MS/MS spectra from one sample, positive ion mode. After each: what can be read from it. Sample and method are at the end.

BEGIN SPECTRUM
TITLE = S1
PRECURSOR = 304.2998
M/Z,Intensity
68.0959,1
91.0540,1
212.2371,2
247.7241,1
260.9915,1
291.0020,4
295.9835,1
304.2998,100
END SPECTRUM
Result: Best ion formula, uncertain: C21H38N+. Observed at 184 s. Collision energy 21.

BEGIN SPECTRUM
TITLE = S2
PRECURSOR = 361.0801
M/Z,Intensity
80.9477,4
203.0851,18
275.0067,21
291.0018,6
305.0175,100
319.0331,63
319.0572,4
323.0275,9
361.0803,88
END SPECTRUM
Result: Reads as metal adduct ion. (p = 0.75). Observed at 180 s. Collision energy 21.

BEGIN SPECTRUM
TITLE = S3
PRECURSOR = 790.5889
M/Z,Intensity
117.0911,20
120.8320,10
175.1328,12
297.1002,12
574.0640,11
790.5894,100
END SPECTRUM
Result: Ion formula C39H84NO14+; adduct and structure open. A better scan would help confirm this. Observed at 180 s. Collision energy 21.

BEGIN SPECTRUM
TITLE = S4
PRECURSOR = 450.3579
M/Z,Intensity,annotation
60.0807,100,C3H10N+
66.0144,17,
82.0075,17,
116.9128,15,
306.3736,17,
420.1372,18,
END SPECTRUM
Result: Best ion formula, uncertain: C27H48NO4+. A better scan would help confirm this. (p = 0.80). Observed at 180 s. Collision energy 21.

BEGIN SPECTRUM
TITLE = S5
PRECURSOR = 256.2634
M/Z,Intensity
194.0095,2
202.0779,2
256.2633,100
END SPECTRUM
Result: Ion formula C16H34NO+; adduct and structure open. A better scan would help confirm this. Observed at 185 s. Collision energy 21.

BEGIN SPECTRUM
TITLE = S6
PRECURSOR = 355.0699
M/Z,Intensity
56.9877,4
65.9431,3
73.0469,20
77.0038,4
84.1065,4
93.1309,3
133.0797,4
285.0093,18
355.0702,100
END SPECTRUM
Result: Reads as siloxane background ion. A better scan would help confirm this. (p = 0.93). Observed at 185 s. Collision energy 21.

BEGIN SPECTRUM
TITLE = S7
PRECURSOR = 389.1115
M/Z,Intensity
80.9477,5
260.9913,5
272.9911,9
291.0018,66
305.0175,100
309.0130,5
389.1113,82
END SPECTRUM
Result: Reads as metal adduct ion. (p = 0.75). Observed at 181 s. Collision energy 21.

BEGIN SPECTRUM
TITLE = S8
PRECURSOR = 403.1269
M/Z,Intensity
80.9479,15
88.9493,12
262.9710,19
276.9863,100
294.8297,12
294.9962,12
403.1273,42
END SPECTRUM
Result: Reads as metal adduct ion. (p = 0.58). Observed at 181 s. Collision energy 21.

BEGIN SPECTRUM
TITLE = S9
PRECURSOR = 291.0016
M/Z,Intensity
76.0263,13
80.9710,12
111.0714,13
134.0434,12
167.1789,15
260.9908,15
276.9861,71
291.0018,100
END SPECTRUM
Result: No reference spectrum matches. No confident formula. Mass differences fit CH2O to 260.9908. Observed at 182 s. Collision energy 21.

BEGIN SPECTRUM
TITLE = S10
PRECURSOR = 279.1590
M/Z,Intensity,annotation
57.0700,21,C4H9+
120.1303,7,
127.8793,7,
149.0234,100,C8H5O3+
167.0340,19,C8H7O4+
220.1628,7,
279.1594,16,C16H23O4+ precursor
END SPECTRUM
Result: [M+H]+ of C16H22O4; best candidate, uncertain: MEHP, CCCCC(CC)COC(=O)c1ccccc1C(=O)O. (p = 0.65). Observed at 186 s. Collision energy 21.
Ranked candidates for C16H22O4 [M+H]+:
- 0.65 MEHP, CCCCC(CC)COC(=O)c1ccccc1C(=O)O
- 0.04 Octyl hydrogen phthalate, CCCCCCCCOC(=O)c1ccccc1C(=O)O
- 0.31 not listed

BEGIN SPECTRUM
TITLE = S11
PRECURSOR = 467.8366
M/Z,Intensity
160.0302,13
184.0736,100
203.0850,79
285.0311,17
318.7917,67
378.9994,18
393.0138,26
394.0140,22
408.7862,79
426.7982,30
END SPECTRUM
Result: Reads as inorganic or metal-containing ion. (p = 0.80) The spectrum may be mixed. Observed at 184 s. Collision energy 21.

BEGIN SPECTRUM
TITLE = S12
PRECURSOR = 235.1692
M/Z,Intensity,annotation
57.0698,1,C4H9+
142.8843,1,
179.1068,2,C11H15O2+ loss of C4H8
235.1691,100,C15H23O2+ precursor
END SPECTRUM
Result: Likely formula C15H22O2 ([M+H]+, ion C15H23O2+). (p = 0.78). Observed at 185 s. Collision energy 21.
Ranked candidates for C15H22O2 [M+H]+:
- 0.18 3,5-Ditert-butyl-4-hydroxybenzaldehyde, CC(C)(C)c1cc(C=O)cc(C(C)(C)C)c1O
- 0.15 3,5-Di-tert-butylsalicylaldehyde, CC(C)(C)c1cc(C=O)c(O)c(C(C)(C)C)c1
- 0.04 5-tert-butyl-2,2,7-trimethyl-3H-1-benzofuran-6-ol, Cc1c(O)c(C(C)(C)C)cc2c1OC(C)(C)C2
- 0.63 not listed

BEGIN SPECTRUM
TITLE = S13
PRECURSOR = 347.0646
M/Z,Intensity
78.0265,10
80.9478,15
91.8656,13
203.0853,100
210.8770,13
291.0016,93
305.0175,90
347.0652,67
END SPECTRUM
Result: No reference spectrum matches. Candidate ion formulas, none certain: C18H20BrO2+ (67% of fragment height). Mass differences fit C3H6 to 305.0175, C4H8 to 291.0016. Observed at 179 s. Collision energy 21.

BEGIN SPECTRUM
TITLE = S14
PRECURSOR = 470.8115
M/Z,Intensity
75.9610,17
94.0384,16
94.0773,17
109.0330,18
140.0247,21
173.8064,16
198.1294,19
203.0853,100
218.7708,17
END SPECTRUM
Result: Reads as inorganic or metal-containing ion. A better scan would help confirm this. (p = 0.78). Observed at 184 s. Collision energy 21.

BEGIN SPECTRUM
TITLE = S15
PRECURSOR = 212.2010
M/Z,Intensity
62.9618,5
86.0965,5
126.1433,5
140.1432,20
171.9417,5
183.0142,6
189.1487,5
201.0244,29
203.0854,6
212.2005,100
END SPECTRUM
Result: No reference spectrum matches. No confident formula. Observed at 184 s. Collision energy 21.

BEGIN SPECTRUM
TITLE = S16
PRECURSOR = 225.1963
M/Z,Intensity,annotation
61.9320,2,
64.9617,2,
100.1121,6,C6H14N+
102.1277,14,C6H16N+
123.8777,2,
203.0854,4,
225.1963,100,C13H25N2O+ precursor
END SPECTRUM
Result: Likely formula C13H24N2O ([M+H]+, ion C13H25N2O+). A better scan would help confirm this. (p = 0.73). Observed at 186 s. Collision energy 21.
Ranked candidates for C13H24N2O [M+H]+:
- 0.34 Dicyclohexylurea, O=C(NC1CCCCC1)NC1CCCCC1
- 0.66 not listed

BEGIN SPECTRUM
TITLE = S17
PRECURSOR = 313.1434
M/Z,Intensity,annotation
80.9480,20,
91.0543,22,C7H7+
123.1177,18,C9H15+
168.1949,17,
203.0861,100,C16H11+
299.0611,44,
END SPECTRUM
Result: Best ion formula, uncertain: C19H21O4+. (p = 0.77). Observed at 181 s. Collision energy 21.

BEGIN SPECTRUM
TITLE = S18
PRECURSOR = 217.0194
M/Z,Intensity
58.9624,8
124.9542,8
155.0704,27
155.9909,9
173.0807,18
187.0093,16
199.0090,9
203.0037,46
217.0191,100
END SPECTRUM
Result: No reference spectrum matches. No confident formula. Mass differences fit H2O to 199.0090, CH2O to 187.0093. Observed at 185 s. Collision energy 21.

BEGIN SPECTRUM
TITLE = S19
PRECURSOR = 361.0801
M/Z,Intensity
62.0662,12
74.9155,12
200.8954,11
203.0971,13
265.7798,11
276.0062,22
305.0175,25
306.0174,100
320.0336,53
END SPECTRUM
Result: Reads as metal adduct ion. A better scan would help confirm this. (p = 0.74). Observed at 182 s. Collision energy 21.

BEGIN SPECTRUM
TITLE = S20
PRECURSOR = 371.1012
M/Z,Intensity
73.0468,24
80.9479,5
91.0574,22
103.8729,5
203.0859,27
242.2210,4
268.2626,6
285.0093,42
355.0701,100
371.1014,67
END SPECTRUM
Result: Reads as siloxane background ion. (p = 0.95). Observed at 182 s. Collision energy 21.

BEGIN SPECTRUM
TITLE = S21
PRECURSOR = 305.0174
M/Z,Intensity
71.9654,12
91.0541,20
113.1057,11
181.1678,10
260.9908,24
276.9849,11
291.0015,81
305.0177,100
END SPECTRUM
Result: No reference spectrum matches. Candidate ion formulas, none certain: C9H10N2O8P+ (68% of fragment height); C7H13O11S+ (58% of fragment height). The spectrum may be mixed. Observed at 182 s. Collision energy 21.

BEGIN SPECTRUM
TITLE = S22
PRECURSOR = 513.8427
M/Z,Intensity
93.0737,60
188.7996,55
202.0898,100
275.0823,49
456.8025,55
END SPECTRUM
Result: Reads as inorganic or metal-containing ion. A better scan would help confirm this. (p = 0.78). Observed at 180 s. Collision energy 21.

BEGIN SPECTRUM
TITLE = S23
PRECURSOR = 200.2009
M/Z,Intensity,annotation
74.0963,2,C4H12N+
87.8818,1,
88.0751,1,C4H10NO+
140.1434,16,C9H18N+ loss of C3H8O
200.2009,100,C12H26NO+ precursor
END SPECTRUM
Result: Likely formula C12H25NO ([M+H]+, ion C12H26NO+). (p = 0.81). Observed at 184 s. Collision energy 21.

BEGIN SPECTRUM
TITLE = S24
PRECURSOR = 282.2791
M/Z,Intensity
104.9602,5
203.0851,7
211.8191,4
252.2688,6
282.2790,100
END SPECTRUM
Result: Best ion formula, uncertain: C18H36NO+. Observed at 185 s. Collision energy 21.

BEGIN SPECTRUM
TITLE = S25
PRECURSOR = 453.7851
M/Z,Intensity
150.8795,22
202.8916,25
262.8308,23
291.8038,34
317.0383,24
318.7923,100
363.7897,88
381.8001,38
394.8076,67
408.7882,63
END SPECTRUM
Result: Reads as inorganic or metal-containing ion. (p = 0.80). Observed at 184 s. Collision energy 21.

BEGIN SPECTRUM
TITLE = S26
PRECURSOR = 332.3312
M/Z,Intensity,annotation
58.0652,1,C3H8N+
91.0541,1,C7H7+
203.0851,3,
240.2690,3,C16H34N+ loss of C7H8
332.3312,100,C23H42N+ precursor
END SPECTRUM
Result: Ion formula C23H42N+; adduct and structure open. Likely class: Benzene and substituted derivatives. (p = 0.98). Observed at 181 s. Collision energy 21.

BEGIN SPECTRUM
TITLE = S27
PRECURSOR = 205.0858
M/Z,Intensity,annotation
57.0700,33,C4H9+
70.1002,11,
84.9596,25,
122.0290,12,
149.0234,100,C8H5O3+ loss of C4H8
203.0852,63,
205.0881,20,
END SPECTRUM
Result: Ion formula C12H13O3+; adduct and structure open. (p = 0.97). Observed at 184 s. Collision energy 21.
Ranked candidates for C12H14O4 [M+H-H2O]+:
- 0.30 Diethyl phthalate, CCOC(=O)c1ccccc1C(=O)OCC
- 0.08 Monobutyl phthalate, CCCCOC(=O)c1ccccc1C(=O)O
- 0.62 not listed

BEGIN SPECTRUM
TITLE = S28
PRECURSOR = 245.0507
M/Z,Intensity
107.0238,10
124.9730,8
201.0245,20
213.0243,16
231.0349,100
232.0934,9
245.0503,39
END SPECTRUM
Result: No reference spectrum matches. Candidate ion formulas, none certain: C10H14ClN2OS+ (79% of fragment height). Mass differences fit CH4O to 213.0243. Observed at 182 s. Collision energy 21.

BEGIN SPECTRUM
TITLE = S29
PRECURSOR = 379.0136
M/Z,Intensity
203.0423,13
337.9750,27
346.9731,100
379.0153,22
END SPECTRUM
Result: Reads as inorganic or metal-containing ion. A better scan would help confirm this. (p = 0.78) The spectrum may be mixed. Observed at 183 s. Collision energy 21.

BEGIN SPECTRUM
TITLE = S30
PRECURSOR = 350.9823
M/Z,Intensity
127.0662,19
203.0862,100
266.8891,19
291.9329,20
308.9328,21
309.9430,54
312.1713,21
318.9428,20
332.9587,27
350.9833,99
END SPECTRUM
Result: Reads as inorganic or metal-containing ion. A better scan would help confirm this. (p = 0.78) The spectrum may be mixed. Observed at 183 s. Collision energy 21.

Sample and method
Source: Homo sapiens; human cytomegalovirus
Acquired on: Thermo Orbitrap Exploris 240
Sample metadata: treatment: HCMV infection with phosphonoacetic acid; strain: primary human foreskin fibroblasts (HFF); material: cultured primary fibroblast cells; method: positive mode, reversed phase C18; time: 72 hours post infection; dose: 100 ug/mL
Project: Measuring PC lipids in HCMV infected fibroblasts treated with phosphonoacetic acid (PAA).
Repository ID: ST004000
